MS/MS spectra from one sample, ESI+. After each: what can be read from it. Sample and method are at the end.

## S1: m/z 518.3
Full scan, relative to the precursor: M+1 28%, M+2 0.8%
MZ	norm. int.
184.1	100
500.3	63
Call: Ion formula probably C26H49NO7P+. This scan alone may not settle the call. Eluted at 39.0 min. Collision energy 35.

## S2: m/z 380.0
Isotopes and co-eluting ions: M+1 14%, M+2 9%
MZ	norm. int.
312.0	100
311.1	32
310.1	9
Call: Reads as inorganic or metal-containing ion. This scan alone may not settle the call. Confidence 0.78. Eluted at 39.1 min. Collision energy 35.

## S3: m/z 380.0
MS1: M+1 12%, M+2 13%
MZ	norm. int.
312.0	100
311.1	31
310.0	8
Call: Reads as inorganic or metal-containing ion. This scan alone may not settle the call. Confidence 0.78. Eluted at 38.8 min. Collision energy 35.

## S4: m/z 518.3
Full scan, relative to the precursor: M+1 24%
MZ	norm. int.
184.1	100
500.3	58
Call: Ion formula probably C26H49NO7P+. This scan alone may not settle the call. Eluted at 39.0 min. Collision energy 35.

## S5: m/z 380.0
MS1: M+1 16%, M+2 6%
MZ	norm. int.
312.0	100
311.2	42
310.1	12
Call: Reads as inorganic or metal-containing ion. This scan alone may not settle the call. Confidence 0.78. Eluted at 39.0 min. Collision energy 35.

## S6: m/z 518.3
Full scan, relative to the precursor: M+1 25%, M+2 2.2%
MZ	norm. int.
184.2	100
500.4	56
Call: Ion formula probably C26H49NO7P+. This scan alone may not settle the call. Eluted at 39.0 min. Collision energy 35.

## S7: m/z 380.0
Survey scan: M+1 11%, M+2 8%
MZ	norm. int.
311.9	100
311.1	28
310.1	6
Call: Reads as inorganic or metal-containing ion. This scan alone may not settle the call. Confidence 0.78. Eluted at 38.7 min. Collision energy 35.

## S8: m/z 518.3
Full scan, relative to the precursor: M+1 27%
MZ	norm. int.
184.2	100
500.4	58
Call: Ion formula probably C26H49NO7P+. This scan alone may not settle the call. Eluted at 39.1 min. Collision energy 35.

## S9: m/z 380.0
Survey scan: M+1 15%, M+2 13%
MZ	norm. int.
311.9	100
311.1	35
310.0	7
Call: Reads as inorganic or metal-containing ion. This scan alone may not settle the call. Confidence 0.78. Eluted at 38.8 min. Collision energy 35.

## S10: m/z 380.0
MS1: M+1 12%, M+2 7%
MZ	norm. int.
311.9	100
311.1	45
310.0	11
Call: Reads as inorganic or metal-containing ion. This scan alone may not settle the call. Confidence 0.78. Eluted at 38.9 min. Collision energy 35.

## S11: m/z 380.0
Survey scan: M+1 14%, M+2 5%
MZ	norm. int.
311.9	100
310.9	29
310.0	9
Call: Reads as inorganic or metal-containing ion. Confidence 0.80. Eluted at 38.9 min. Collision energy 35.

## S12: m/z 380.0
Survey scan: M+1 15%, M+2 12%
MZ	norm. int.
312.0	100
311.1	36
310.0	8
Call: Reads as inorganic or metal-containing ion. This scan alone may not settle the call. Confidence 0.78. Eluted at 39.0 min. Collision energy 35.

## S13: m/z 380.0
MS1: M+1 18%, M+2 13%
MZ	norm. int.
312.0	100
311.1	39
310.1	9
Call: Reads as inorganic or metal-containing ion. This scan alone may not settle the call. Confidence 0.78. Eluted at 38.9 min. Collision energy 35.

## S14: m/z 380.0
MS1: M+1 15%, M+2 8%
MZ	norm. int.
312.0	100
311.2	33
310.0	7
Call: Reads as inorganic or metal-containing ion. This scan alone may not settle the call. Confidence 0.78. Eluted at 38.8 min. Collision energy 35.

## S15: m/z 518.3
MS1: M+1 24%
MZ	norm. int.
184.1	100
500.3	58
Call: Ion formula probably C26H49NO7P+. Likely class: Glycerophospholipids. This scan alone may not settle the call. Confidence 0.71. Eluted at 39.0 min. Collision energy 35.

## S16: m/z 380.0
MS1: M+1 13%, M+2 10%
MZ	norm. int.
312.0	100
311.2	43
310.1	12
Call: Reads as inorganic or metal-containing ion. This scan alone may not settle the call. Confidence 0.78. Eluted at 39.0 min. Collision energy 35.

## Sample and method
Organism listed for the study: Spinacia oleracea
Mass spectrometer: LTQ-FT (Thermo Fisher Scientific)
This injection: tissue: leaf; treatment: UV cut film; cultivar: Nihon; organism: Spinacia oleracea
